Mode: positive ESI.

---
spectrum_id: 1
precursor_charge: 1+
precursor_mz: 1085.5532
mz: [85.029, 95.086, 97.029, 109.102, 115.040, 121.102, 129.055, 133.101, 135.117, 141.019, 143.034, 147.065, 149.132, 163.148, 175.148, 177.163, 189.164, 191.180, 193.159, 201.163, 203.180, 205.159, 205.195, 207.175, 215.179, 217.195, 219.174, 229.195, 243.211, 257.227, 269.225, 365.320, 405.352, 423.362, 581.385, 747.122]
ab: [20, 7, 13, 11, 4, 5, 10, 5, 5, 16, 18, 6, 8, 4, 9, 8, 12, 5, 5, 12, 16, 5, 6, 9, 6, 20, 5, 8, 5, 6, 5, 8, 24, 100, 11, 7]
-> C54H85O22+; most likely C54H84O22 as [M+H]+. No structure assigned. It comes off at 6.7 min.
Peak assignments: 85.029: C4H5O2+; 95.086: C7H11+; 97.029: C5H5O2+; 109.102: C8H13+; 115.040: C5H7O3+; 121.102: C9H13+; 129.055: C6H9O3+; 133.101: C10H13+; 135.117: C10H15+; 141.019: C6H5O4+; 143.034: C6H7O4+; 147.065: C6H11O4+; 149.132: C11H17+; 163.148: C12H19+; 175.148: C13H19+; 177.163: C13H21+; 189.164: C14H21+; 191.180: C14H23+; 193.159: C13H21O+; 201.163: C15H21+; 203.180: C15H23+; 205.159: C14H21O+; 205.195: C15H25+; 207.175: C14H23O+; 215.179: C16H23+; 217.195: C16H25+; 219.174: C15H23O+; 229.195: C17H25+; 243.211: C18H27+; 257.227: C19H29+; 365.320: C27H41+; 405.352: C30H45+; 423.362: C30H47O+

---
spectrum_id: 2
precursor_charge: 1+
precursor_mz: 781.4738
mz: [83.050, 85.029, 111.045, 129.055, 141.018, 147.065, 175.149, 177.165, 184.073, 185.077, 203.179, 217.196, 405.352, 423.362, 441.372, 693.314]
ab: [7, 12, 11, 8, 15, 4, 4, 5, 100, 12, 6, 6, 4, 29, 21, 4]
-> By mass alone: 141.018 C6H5O4+, 129.055 C6H9O3+, 111.045 C6H7O2+, 85.029 C4H5O2+. It comes off at 6.7 min.

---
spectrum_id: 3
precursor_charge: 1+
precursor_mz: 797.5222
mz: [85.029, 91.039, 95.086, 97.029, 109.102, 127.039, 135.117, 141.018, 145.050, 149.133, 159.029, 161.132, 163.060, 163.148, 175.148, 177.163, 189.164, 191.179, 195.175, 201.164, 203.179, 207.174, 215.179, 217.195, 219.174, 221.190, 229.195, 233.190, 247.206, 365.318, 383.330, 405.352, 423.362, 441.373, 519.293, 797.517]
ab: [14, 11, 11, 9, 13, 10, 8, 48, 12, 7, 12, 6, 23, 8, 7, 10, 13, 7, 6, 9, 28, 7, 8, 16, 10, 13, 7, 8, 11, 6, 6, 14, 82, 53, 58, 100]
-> By mass alone: 163.148 C12H19+, 163.060 C6H11O5+, 161.132 C12H17+, 159.029 C6H7O5+, 149.133 C11H17+, 145.050 C6H9O4+, 141.018 C6H5O4+, 135.117 C10H15+, 127.039 C6H7O3+, 109.102 C8H13+, 97.029 C5H5O2+, 95.086 C7H11+, 91.039 C3H7O3+, 85.029 C4H5O2+. Possible markers: 163.060 (hexose oxonium). It comes off at 6.7 min.

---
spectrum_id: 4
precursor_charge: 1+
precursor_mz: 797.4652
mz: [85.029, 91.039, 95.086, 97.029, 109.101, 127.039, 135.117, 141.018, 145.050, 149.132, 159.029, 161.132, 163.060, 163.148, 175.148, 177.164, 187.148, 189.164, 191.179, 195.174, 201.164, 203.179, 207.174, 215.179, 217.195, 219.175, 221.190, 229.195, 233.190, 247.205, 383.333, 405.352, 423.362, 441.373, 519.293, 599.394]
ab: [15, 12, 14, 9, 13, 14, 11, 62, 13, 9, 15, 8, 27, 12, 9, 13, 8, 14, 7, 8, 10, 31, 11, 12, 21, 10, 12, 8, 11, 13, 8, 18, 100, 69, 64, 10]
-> [M+H]+ of C42H68O14; a weak lead is Soyasaponin III, CC1(C)CC(O)C2(C)CCC3(C)C(=CCC4C5(C)CCC(OC6OC(C(=O)O)C(O)C(O)C6OC6OC(CO)C(O)C(O)C6O)C(C)(CO)C5CCC43C)C2C1 or something close to it. It comes off at 6.7 min.
Chance of each structure for C42H68O14 [M+H]+: Soyasaponin III, CC1(C)CC(O)C2(C)CCC3(C)C(=CCC4C5(C)CCC(OC6OC(C(=O)O)C(O)C(O)C6OC6OC(CO)C(O)C(O)C6O)C(C)(CO)C5CCC43C)C2C1 (29%); not listed (71%)
Peak assignments: 85.029: C4H5O2+; 91.039: C3H7O3+; 95.086: C7H11+; 97.029: C5H5O2+; 109.101: C8H13+; 127.039: C6H7O3+; 135.117: C10H15+; 141.018: C6H5O4+; 145.050: C6H9O4+; 149.132: C11H17+; 159.029: C6H7O5+; 161.132: C12H17+; 163.060: C6H11O5+; 163.148: C12H19+; 175.148: C13H19+; 177.164: C13H21+; 187.148: C14H19+; 189.164: C14H21+; 191.179: C14H23+; 195.174: C13H23O+; 201.164: C15H21+; 203.179: C15H23+; 207.174: C14H23O+; 215.179: C16H23+; 217.195: C16H25+; 219.175: C15H23O+; 221.190: C15H25O+; 229.195: C17H25+; 233.190: C16H25O+; 247.205: C17H27O+; 405.352: C30H45+; 423.362: C30H47O+; 441.373: C30H49O2+; 599.394: C36H55O7+

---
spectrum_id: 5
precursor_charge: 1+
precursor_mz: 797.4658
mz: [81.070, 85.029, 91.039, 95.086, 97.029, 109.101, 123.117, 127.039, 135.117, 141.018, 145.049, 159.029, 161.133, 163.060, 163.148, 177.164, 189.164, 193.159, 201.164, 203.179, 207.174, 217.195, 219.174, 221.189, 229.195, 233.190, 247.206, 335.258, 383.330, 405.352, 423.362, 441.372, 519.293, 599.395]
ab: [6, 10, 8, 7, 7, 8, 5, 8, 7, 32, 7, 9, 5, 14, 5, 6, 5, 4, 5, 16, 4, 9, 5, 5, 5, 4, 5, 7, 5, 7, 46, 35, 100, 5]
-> Composition C42H69O14+; not identified further. It comes off at 6.7 min.
Peak assignments: 81.070: C6H9+; 85.029: C4H5O2+; 91.039: C3H7O3+; 95.086: C7H11+; 97.029: C5H5O2+; 109.101: C8H13+; 123.117: C9H15+; 127.039: C6H7O3+; 135.117: C10H15+; 141.018: C6H5O4+; 145.049: C6H9O4+; 159.029: C6H7O5+; 161.133: C12H17+; 163.060: C6H11O5+; 163.148: C12H19+; 177.164: C13H21+; 189.164: C14H21+; 193.159: C13H21O+; 201.164: C15H21+; 203.179: C15H23+; 207.174: C14H23O+; 217.195: C16H25+; 219.174: C15H23O+; 221.189: C15H25O+; 229.195: C17H25+; 233.190: C16H25O+; 247.206: C17H27O+; 335.258: C21H35O3+; 383.330: C27H43O+; 405.352: C30H45+; 423.362: C30H47O+; 441.372: C30H49O2+; 599.395: C36H55O7+

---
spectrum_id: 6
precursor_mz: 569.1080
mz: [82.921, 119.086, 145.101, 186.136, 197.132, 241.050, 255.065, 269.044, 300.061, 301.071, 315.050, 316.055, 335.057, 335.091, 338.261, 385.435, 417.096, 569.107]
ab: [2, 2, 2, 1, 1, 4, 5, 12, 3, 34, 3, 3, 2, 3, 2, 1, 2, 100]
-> Ion formula probably C31H21O11+. It comes off at 6.8 min.
Peak assignments: 241.050: C14H9O4+; 255.065: C15H11O4+; 269.044: C15H9O5+; 301.071: C16H13O6+; 315.050: C16H11O7+; 335.091: C20H15O5+; 417.096: C24H17O7+; 569.107: precursor

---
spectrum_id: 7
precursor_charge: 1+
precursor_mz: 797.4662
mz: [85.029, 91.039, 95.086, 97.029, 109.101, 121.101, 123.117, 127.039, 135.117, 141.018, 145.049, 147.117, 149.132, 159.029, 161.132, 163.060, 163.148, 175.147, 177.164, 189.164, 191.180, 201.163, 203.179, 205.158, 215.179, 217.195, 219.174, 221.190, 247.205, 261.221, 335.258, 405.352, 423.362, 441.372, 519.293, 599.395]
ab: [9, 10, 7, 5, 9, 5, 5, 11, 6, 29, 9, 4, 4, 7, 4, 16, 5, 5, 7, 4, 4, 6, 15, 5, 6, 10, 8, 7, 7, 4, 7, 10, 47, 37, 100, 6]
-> Ion formula probably C42H69O14+. It comes off at 7.0 min.
Peak assignments: 85.029: C4H5O2+; 91.039: C3H7O3+; 95.086: C7H11+; 97.029: C5H5O2+; 109.101: C8H13+; 121.101: C9H13+; 123.117: C9H15+; 127.039: C6H7O3+; 135.117: C10H15+; 141.018: C6H5O4+; 145.049: C6H9O4+; 147.117: C11H15+; 149.132: C11H17+; 159.029: C6H7O5+; 161.132: C12H17+; 163.060: C6H11O5+; 163.148: C12H19+; 175.147: C13H19+; 177.164: C13H21+; 189.164: C14H21+; 191.180: C14H23+; 201.163: C15H21+; 203.179: C15H23+; 205.158: C14H21O+; 215.179: C16H23+; 217.195: C16H25+; 219.174: C15H23O+; 221.190: C15H25O+; 247.205: C17H27O+; 261.221: C18H29O+; 335.258: C21H35O3+; 405.352: C30H45+; 423.362: C30H47O+; 441.372: C30H49O2+; 599.395: C36H55O7+

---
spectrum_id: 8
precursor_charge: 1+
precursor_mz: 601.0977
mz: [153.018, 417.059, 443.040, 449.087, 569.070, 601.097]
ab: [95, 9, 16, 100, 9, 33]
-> Candidate ion formulas, none certain: C31H21O13+ (score 0.78, explains 100%). Under C31H21O13+: assigned ions: 569.070 C30H17O12+, 449.087 C24H17O9+, 417.059 C23H13O8+, 153.018 C7H5O4+. It comes off at 7.0 min.

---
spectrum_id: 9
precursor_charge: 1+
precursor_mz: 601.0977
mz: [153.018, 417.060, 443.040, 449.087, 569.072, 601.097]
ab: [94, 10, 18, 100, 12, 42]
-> Candidate ion formulas, none certain: C31H21O13+ (score 0.80, explains 97%). Under C31H21O13+: fragments: 569.072 C30H17O12+, 449.087 C24H17O9+, 417.060 C23H13O8+, 153.018 C7H5O4+. Precursor loses CH4O to 569.072. It comes off at 7.0 min.

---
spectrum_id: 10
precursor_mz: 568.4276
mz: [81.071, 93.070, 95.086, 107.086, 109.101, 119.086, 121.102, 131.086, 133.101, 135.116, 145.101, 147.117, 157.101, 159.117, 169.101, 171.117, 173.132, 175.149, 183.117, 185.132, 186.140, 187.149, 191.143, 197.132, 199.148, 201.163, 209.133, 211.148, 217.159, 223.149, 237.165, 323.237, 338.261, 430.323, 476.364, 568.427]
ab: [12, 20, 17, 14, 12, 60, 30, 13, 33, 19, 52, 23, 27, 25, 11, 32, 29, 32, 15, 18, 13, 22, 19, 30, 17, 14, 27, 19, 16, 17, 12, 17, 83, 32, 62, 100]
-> Candidate ion formulas, none certain: C36H59NO2P+ (score 0.17, explains 100%). By mass alone: 173.132 C13H17+, 171.117 C13H15+, 169.101 C13H13+, 159.117 C12H15+, 157.101 C12H13+, 147.117 C11H15+, 145.101 C11H13+, 135.116 C10H15+, 133.101 C10H13+, 131.086 C10H11+, 121.102 C9H13+, 119.086 C9H11+, 109.101 C8H13+, 107.086 C8H11+, 95.086 C7H11+, 93.070 C7H9+. It comes off at 7.1 min.

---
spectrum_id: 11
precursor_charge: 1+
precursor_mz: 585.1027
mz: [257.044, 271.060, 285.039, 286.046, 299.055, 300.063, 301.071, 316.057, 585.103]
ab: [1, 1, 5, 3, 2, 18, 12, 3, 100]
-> C31H21O12+; most likely C31H20O12 as [M+H]+. No structure assigned. It comes off at 7.1 min.
Peak assignments: 257.044: C14H9O5+; 271.060: C15H11O5+; 285.039: C15H9O6+; 286.046: C15H10O6+•; 299.055: C16H11O6+; 300.063: C16H12O6+•; 301.071: C16H13O6+; 316.057: C16H12O7+•; 585.103: precursor

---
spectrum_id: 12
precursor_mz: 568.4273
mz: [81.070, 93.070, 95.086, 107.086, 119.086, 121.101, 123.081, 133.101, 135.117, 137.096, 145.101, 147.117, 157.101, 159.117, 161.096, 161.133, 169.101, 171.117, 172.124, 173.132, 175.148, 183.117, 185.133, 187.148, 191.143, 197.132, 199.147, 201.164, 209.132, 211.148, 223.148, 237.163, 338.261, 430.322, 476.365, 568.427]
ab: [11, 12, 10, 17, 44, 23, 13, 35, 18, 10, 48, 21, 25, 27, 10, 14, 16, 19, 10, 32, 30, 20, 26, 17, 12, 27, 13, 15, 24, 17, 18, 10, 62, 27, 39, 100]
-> Candidate ion formulas, none certain: C36H59NO2P+ (score 0.12, explains 95%). By mass alone: 173.132 C13H17+, 171.117 C13H15+, 169.101 C13H13+, 161.133 C12H17+, 159.117 C12H15+, 157.101 C12H13+, 147.117 C11H15+, 145.101 C11H13+, 137.096 C9H13O+, 135.117 C10H15+, 133.101 C10H13+, 123.081 C8H11O+, 121.101 C9H13+, 119.086 C9H11+, 107.086 C8H11+, 95.086 C7H11+, 93.070 C7H9+, 81.070 C6H9+. It comes off at 7.2 min.

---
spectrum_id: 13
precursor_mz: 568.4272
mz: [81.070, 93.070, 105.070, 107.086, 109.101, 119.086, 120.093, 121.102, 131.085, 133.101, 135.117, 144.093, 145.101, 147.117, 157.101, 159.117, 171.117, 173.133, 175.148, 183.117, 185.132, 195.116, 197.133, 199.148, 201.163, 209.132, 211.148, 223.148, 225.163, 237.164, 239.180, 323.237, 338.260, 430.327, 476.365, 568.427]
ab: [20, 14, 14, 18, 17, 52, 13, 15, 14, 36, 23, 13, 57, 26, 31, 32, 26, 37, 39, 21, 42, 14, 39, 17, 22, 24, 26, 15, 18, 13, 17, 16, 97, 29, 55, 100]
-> Candidate ion formulas, none certain: C36H59NO2P+ (score 0.11, explains 95%). By mass alone: 173.133 C13H17+, 171.117 C13H15+, 159.117 C12H15+, 157.101 C12H13+, 147.117 C11H15+, 145.101 C11H13+, 135.117 C10H15+, 133.101 C10H13+, 131.085 C10H11+, 121.102 C9H13+, 119.086 C9H11+, 109.101 C8H13+, 107.086 C8H11+, 105.070 C8H9+, 93.070 C7H9+, 81.070 C6H9+. It comes off at 7.2 min.

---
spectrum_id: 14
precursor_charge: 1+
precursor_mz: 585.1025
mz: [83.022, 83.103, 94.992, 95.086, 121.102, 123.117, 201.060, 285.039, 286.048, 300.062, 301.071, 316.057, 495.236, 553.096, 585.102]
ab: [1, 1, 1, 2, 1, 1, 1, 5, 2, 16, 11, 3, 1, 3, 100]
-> Ion formula probably C31H21O12+. It comes off at 7.2 min.
Peak assignments: 285.039: C15H9O6+; 286.048: C15H10O6+•; 300.062: C16H12O6+•; 301.071: C16H13O6+; 316.057: C16H12O7+•; 585.102: precursor

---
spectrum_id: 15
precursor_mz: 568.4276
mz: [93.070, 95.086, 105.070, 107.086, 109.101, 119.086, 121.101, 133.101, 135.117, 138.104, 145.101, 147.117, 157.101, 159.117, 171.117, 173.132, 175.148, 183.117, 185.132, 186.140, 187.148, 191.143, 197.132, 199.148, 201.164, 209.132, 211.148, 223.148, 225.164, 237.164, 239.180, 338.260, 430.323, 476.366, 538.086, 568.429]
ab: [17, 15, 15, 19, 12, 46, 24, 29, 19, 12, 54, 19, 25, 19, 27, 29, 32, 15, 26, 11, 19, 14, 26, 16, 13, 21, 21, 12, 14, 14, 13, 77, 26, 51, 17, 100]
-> Candidate ion formulas, none certain: C36H59NO2P+ (score 0.19, explains 100%). By mass alone: 173.132 C13H17+, 171.117 C13H15+, 159.117 C12H15+, 157.101 C12H13+, 147.117 C11H15+, 145.101 C11H13+, 135.117 C10H15+, 133.101 C10H13+, 121.101 C9H13+, 119.086 C9H11+, 109.101 C8H13+, 107.086 C8H11+, 105.070 C8H9+, 95.086 C7H11+, 93.070 C7H9+. It comes off at 7.2 min.

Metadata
Organism or sample type: Baptisia tinctoria
Acquired on: Orbitrap Fusion
Setting: botanical garden, adult live plants
Material: stem
Study: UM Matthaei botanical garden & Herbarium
